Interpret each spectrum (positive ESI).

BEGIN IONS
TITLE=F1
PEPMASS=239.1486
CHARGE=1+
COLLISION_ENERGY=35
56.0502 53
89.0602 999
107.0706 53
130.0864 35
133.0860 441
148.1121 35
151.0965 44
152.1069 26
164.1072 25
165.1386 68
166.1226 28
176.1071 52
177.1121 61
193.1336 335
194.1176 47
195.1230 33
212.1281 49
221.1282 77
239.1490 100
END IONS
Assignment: Tentatively pentaethylene glycol, OCCOCCOCCOCCOCCO (C10H22O6, [M+H]+). RT 2.1 min.
Structure candidates for C10H22O6 [M+H]+, most likely first: pentaethylene glycol, OCCOCCOCCOCCOCCO: 56%; something else: 44%
Annotated peaks: 89.0602 C4H9O2+; 107.0706 C4H11O3+; 133.0860 C6H13O3+; 151.0965 C6H15O4+; 177.1121 C8H17O4+; 239.1490 precursor

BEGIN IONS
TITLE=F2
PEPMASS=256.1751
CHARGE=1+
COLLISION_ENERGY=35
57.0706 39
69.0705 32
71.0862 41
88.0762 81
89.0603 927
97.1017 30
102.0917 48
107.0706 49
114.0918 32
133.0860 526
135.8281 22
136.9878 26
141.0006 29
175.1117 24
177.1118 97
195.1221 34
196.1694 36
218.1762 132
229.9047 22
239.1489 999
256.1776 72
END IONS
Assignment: [M+NH4]+ of C10H22O6, probably pentaethylene glycol, OCCOCCOCCOCCOCCO. Class: Organooxygen compounds. RT 2.2 min.
Structure candidates for C10H22O6 [M+NH4]+, most likely first: pentaethylene glycol, OCCOCCOCCOCCOCCO: 89%; something else: 11%
Annotated peaks: 71.0862 C5H11+; 89.0603 C4H9O2+ from *CCOCCO; 107.0706 C4H11O3+ from *OCCOCCO; 133.0860 C6H13O3+ from *CCOCCOCCO; 177.1118 C8H17O4+ from *CCOCCOCCOCCO; 239.1489 C10H23O6+; 256.1776 precursor

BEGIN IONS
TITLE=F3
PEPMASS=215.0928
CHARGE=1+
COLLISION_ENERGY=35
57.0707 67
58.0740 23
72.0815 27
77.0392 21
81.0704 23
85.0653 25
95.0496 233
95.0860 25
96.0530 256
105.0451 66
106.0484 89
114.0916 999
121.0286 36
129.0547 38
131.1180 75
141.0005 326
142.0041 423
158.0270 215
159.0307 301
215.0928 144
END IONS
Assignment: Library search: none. No confident formula. Precursor loses C4H8 to 159.0307. Small ions: 105.0451 C6H5N2+, 95.0496 C6H7O+. RT 2.2 min.

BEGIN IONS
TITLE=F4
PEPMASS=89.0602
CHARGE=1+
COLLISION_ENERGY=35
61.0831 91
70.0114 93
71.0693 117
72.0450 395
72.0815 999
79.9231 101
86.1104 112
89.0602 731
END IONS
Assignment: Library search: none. No confident formula. RT 2.2 min.

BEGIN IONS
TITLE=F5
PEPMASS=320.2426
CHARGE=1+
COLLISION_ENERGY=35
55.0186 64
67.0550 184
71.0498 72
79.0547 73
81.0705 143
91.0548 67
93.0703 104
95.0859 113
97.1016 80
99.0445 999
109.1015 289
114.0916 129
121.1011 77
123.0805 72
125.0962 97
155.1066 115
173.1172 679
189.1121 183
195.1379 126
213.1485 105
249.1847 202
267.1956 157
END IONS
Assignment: Tentatively the lipid FA 16:1;O3 (C16H30O5, [M+NH4]+). RT 2.2 min.
Annotated peaks: 55.0186 C3H3O+; 67.0550 C5H7+; 71.0498 C4H7O+; 79.0547 C6H7+; 81.0705 C6H9+; 91.0548 C7H7+; 93.0703 C7H9+; 95.0859 C7H11+; 97.1016 C7H13+; 99.0445 C5H7O2+; 109.1015 C8H13+; 121.1011 C9H13+; 123.0805 C8H11O+; 125.0962 C8H13O+; 155.1066 C9H15O2+; 173.1172 C9H17O3+; 189.1121 C9H17O4+; 249.1847 C16H25O2+; 267.1956 C16H27O3+

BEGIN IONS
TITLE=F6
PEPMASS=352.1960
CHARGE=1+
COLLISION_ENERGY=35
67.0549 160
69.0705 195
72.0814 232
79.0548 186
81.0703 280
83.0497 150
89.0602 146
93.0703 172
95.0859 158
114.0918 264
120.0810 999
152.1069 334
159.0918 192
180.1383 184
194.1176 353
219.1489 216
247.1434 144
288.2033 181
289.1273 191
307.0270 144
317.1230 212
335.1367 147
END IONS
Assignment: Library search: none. Ranked ion formulas (unconfirmed): C15H30NO8+ (score 0.68, explains 67%). If C15H30NO8+: main product ions: 180.1383 C11H18NO+, 152.1069 C9H14NO+, 95.0859 C7H11+, 93.0703 C7H9+, 89.0602 C4H9O2+, 83.0497 C5H7O+, 81.0703 C6H9+, 79.0548 C6H7+, 69.0705 C5H9+, 67.0549 C5H7+. RT 2.2 min.

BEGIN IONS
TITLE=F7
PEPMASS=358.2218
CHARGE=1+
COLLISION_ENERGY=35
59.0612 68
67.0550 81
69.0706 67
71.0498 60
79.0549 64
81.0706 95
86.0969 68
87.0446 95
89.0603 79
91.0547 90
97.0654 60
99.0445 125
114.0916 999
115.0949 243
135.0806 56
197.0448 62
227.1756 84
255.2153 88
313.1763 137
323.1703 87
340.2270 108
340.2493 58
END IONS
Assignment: Ion formula probably C18H32NO6+. RT 2.2 min.
Annotated peaks: 67.0550 C5H7+; 69.0706 C5H9+; 71.0498 C4H7O+; 79.0549 C6H7+; 81.0706 C6H9+; 86.0969 C5H12N+; 87.0446 C4H7O2+; 89.0603 C4H9O2+; 91.0547 C7H7+; 97.0654 C6H9O+; 99.0445 C5H7O2+; 114.0916 C6H12NO+; 135.0806 C9H11O+

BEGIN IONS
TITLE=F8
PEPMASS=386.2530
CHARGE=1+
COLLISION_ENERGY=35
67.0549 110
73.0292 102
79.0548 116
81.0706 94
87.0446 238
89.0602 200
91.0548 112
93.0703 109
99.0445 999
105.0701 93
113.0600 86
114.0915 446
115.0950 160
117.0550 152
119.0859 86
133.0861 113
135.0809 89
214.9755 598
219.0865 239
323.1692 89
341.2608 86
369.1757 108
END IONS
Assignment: Ion formula probably C20H36NO6+. RT 2.3 min.
Annotated peaks: 67.0549 C5H7+; 73.0292 C3H5O2+; 79.0548 C6H7+; 81.0706 C6H9+; 87.0446 C4H7O2+; 89.0602 C4H9O2+; 91.0548 C7H7+; 93.0703 C7H9+; 99.0445 C5H7O2+; 105.0701 C8H9+; 113.0600 C6H9O2+; 114.0915 C6H12NO+; 117.0550 C5H9O3+; 119.0859 C9H11+; 133.0861 C6H13O3+; 135.0809 C9H11O+; 219.0865 C9H15O6+

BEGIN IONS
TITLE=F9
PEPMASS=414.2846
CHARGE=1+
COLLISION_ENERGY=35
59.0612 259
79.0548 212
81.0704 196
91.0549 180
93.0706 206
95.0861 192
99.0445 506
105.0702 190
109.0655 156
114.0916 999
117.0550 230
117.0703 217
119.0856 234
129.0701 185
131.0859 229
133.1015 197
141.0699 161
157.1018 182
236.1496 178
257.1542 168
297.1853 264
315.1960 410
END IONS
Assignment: Ion formula probably C22H40NO6+. RT 2.3 min.
Annotated peaks: 79.0548 C6H7+; 81.0704 C6H9+; 91.0549 C7H7+; 93.0706 C7H9+; 95.0861 C7H11+; 99.0445 C5H7O2+; 105.0702 C8H9+; 109.0655 C7H9O+; 114.0916 C6H12NO+; 117.0550 C5H9O3+; 117.0703 C9H9+; 119.0856 C9H11+; 129.0701 C10H9+; 131.0859 C10H11+; 133.1015 C10H13+; 141.0699 C11H9+; 157.1018 C12H13+; 236.1496 C10H22NO5+; 297.1853 C20H25O2+; 315.1960 C20H27O3+

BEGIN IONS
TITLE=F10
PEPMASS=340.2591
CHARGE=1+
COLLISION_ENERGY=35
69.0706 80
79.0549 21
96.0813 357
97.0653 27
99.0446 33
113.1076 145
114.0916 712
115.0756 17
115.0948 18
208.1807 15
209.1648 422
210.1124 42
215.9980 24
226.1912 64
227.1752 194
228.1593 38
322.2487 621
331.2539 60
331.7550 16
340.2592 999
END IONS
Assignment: [M+H]+ of C18H33N3O3, probably O=C1CCCCCNC(=O)CCCCCNC(=O)CCCCCN1. Class: Lactams. RT 2.3 min.
Structure candidates for C18H33N3O3 [M+H]+, most likely first: O=C1CCCCCNC(=O)CCCCCNC(=O)CCCCCN1: 75%; something else: 25%
Annotated peaks: 69.0706 C5H9+; 96.0813 C6H10N+; 99.0446 C5H7O2+; 113.1076 C6H13N2+; 114.0916 C6H12NO+; 209.1648 C12H21N2O+; 210.1124 C11H16NO3+; 226.1912 C12H24N3O+; 227.1752 C12H23N2O2+; 228.1593 C12H22NO3+; 340.2592 precursor

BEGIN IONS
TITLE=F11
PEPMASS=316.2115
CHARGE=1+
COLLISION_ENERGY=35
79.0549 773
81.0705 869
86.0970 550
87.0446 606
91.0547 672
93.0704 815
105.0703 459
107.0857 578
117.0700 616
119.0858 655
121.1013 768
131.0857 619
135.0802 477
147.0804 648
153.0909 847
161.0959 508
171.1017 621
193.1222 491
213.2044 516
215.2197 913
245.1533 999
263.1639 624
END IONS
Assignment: Composition C16H30NO5+; not identified further. RT 2.3 min.
Annotated peaks: 79.0549 C6H7+; 81.0705 C6H9+; 87.0446 C4H7O2+; 91.0547 C7H7+; 93.0704 C7H9+; 105.0703 C8H9+; 107.0857 C8H11+; 117.0700 C9H9+; 119.0858 C9H11+; 121.1013 C9H13+; 131.0857 C10H11+; 135.0802 C9H11O+; 147.0804 C10H11O+; 153.0909 C9H13O2+; 161.0959 C11H13O+; 171.1017 C9H15O3+

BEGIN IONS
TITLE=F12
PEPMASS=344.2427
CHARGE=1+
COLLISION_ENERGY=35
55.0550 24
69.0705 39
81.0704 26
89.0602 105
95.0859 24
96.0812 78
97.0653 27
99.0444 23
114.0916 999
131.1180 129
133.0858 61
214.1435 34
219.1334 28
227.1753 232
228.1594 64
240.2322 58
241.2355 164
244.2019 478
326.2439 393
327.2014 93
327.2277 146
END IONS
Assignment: C18H34NO5+; most likely C18H33NO5 as [M+H]+. No structure assigned. RT 2.3 min.

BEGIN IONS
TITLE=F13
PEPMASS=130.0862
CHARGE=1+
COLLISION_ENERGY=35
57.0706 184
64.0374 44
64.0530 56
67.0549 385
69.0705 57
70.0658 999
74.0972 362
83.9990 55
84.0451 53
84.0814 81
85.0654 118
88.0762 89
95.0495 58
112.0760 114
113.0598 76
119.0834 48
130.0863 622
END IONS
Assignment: C6H12NO2+; most likely C6H11NO2 as [M+H]+. No structure assigned. A better scan would help confirm this. RT 2.3 min.
Structure candidates for C6H11NO2 [M+H]+, most likely first: 2-iminohexanoic acid, CCCCC(=N)C(=O)O: 7%; 2-imino-3-methylpentanoic acid, CCC(C)C(=N)C(=O)O: 6%; N-(2-methylpropyl)-2-oxoacetamide, CC(C)CNC(=O)C=O: 5%; something else: 82%
Annotated peaks: 57.0706 C4H9+; 67.0549 C5H7+; 69.0705 C5H9+; 70.0658 C4H8N+; 74.0972 C4H12N+; 84.0451 C4H6NO+; 84.0814 C5H10N+; 85.0654 C5H9O+; 88.0762 C4H10NO+; 95.0495 C6H7O+; 112.0760 C6H10NO+; 113.0598 C6H9O2+; 130.0863 precursor

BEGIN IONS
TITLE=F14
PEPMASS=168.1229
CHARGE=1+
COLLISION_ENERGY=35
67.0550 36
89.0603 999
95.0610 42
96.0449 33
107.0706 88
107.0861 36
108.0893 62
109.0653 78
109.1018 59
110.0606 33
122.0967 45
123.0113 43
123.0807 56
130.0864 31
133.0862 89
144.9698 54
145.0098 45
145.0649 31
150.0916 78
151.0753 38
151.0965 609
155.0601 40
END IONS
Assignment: [M+NH4]+ of C6H14O4, probably Triethylene glycol, OCCOCCOCCO. Another ion of the same compound would help confirm this. RT 2.4 min.
Annotated peaks: 89.0603 C4H9O2+ from *CCOCCO; 107.0706 C4H11O3+ from *OCCOCCO; 133.0862 C6H13O3+; 151.0965 C6H15O4+

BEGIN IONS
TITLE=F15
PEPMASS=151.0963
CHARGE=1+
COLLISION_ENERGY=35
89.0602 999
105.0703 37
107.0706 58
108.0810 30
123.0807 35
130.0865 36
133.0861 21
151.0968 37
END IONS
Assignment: [M+H]+ of C6H14O4, probably Triethylene glycol, OCCOCCOCCO. RT 2.4 min.
Structure candidates for C6H14O4 [M+H]+, most likely first: Triethylene glycol, OCCOCCOCCO: 80%; something else: 20%
Annotated peaks: 89.0602 C4H9O2+ from *CCOCCO; 107.0706 C4H11O3+; 151.0968 precursor

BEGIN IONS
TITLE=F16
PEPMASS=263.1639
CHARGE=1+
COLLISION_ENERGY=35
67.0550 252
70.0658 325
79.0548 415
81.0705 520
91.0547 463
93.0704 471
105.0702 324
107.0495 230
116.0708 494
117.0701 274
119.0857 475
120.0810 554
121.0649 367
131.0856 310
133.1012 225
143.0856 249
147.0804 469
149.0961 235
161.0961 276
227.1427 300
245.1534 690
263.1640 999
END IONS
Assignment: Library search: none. No confident formula. Precursor loses H2O to 245.1534, 2 H2O to 227.1427. Small ions: 161.0961 C11H13O+, 149.0961 C10H13O+, 147.0804 C10H11O+, 143.0856 C11H11+, 133.1012 C10H13+, 131.0856 C10H11+, 121.0649 C8H9O+, 119.0857 C9H11+, 117.0701 C9H9+, 107.0495 C7H7O+, 105.0702 C8H9+, 93.0704 C7H9+, 91.0547 C7H7+, 81.0705 C6H9+, 79.0548 C6H7+, 70.0658 C4H8N+. Often a marker: 91.0547 (benzyl or tropylium), 70.0658 (proline immonium); isomers are possible. RT 2.4 min.

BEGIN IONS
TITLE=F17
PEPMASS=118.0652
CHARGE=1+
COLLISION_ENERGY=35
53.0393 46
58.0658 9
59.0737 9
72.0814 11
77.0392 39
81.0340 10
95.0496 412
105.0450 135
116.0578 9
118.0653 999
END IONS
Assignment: Ion formula probably C8H8N+. RT 2.4 min.

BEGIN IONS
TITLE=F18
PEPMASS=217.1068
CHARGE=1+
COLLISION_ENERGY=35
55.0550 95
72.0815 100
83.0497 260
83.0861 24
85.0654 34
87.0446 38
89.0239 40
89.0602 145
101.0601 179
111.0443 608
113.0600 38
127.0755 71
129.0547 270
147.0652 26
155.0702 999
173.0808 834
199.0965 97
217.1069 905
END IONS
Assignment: Tentatively Lactone G (AA-DEG), O=C1CCCCC(=O)OCCOCCO1 (C10H16O5, [M+H]+). RT 2.4 min.
Structure candidates for C10H16O5 [M+H]+, most likely first: Lactone G (AA-DEG), O=C1CCCCC(=O)OCCOCCO1: 62%; something else: 38%
Annotated peaks: 55.0550 C4H7+; 83.0497 C5H7O+; 89.0239 C3H5O3+; 89.0602 C4H9O2+; 101.0601 C5H9O2+; 111.0443 C6H7O2+; 127.0755 C7H11O2+; 129.0547 C6H9O3+; 155.0702 C8H11O3+; 173.0808 C8H13O4+; 199.0965 C10H15O4+; 217.1069 precursor

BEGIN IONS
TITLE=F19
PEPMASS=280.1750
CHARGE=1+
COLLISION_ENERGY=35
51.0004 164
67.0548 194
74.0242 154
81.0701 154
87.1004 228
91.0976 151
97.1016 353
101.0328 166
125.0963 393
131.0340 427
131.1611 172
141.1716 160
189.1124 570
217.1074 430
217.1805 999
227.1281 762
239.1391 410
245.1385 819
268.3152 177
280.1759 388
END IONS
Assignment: Ion formula probably C12H26NO6+. RT 2.4 min.
Annotated peaks: 67.0548 C5H7+; 74.0242 C2H4NO2+; 81.0701 C6H9+; 97.1016 C7H13+; 125.0963 C8H13O+; 131.0340 C5H7O4+; 189.1124 C9H17O4+; 217.1074 C10H17O5+; 227.1281 C12H19O4+; 245.1385 C12H21O5+; 280.1759 precursor

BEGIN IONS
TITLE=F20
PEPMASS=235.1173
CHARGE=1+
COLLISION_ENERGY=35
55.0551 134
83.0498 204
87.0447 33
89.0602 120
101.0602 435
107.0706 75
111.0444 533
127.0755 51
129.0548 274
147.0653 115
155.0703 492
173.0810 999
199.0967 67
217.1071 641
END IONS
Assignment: Tentatively 6-[2-(2-hydroxyethoxy)ethoxy]-6-oxohexanoic acid, O=C(O)CCCCC(=O)OCCOCCO (C10H18O6, [M+H]+). RT 2.4 min.
Structure candidates for C10H18O6 [M+H]+, most likely first: 6-[2-(2-hydroxyethoxy)ethoxy]-6-oxohexanoic acid, O=C(O)CCCCC(=O)OCCOCCO: 53%; bis(2-hydroxyethyl) hexanedioate, O=C(CCCCC(=O)OCCO)OCCO: 18%; something else: 29%
Annotated peaks: 55.0551 C4H7+; 83.0498 C5H7O+; 89.0602 C4H9O2+; 101.0602 C5H9O2+; 107.0706 C4H11O3+; 111.0444 C6H7O2+; 127.0755 C7H11O2+; 129.0548 C6H9O3+; 147.0653 C6H11O4+; 155.0703 C8H11O3+; 173.0810 C8H13O4+; 199.0967 C10H15O4+; 217.1071 C10H17O5+

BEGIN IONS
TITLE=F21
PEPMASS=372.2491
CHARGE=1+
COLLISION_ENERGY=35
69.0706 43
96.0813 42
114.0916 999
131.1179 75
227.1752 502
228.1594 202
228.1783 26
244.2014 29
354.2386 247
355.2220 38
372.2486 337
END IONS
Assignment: Ion formula probably C18H34N3O5+. RT 2.4 min.
Annotated peaks: 69.0706 C5H9+; 96.0813 C6H10N+; 114.0916 C6H12NO+; 131.1179 C6H15N2O+; 227.1752 C12H23N2O2+; 228.1594 C12H22NO3+; 372.2486 precursor

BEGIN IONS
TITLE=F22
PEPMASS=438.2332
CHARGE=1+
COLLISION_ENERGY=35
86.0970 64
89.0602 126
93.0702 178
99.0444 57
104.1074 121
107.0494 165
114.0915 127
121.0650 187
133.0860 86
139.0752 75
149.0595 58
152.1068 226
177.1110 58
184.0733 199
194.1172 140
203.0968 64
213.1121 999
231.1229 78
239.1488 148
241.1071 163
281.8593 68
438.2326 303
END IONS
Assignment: Ion formula probably C19H36NO10+. The call may need more than this one scan. RT 2.5 min.
Annotated peaks: 89.0602 C4H9O2+; 93.0702 C7H9+; 99.0444 C5H7O2+; 107.0494 C7H7O+; 121.0650 C8H9O+; 133.0860 C6H13O3+; 139.0752 C8H11O2+; 149.0595 C9H9O2+; 152.1068 C9H14NO+; 184.0733 C9H12O4+•; 194.1172 C11H16NO2+; 213.1121 C11H17O4+; 231.1229 C11H19O5+; 239.1488 C10H23O6+; 438.2326 precursor

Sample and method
Mass spectrometer: Q Exactive
Preparation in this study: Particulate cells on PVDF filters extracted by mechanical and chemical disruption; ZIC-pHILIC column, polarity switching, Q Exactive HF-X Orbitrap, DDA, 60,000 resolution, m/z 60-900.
Material: marine particulate matter on filter
Dose: 90 nM
Setting: Puget Sound seawater, 8 m depth, summer
Method: HILIC positive mode DDA
Treatment: 13C7,15N-labelled homarine
Latitude and longitude as deposited: 48.15 N, 123.01 W
Time: 96 hours
Project: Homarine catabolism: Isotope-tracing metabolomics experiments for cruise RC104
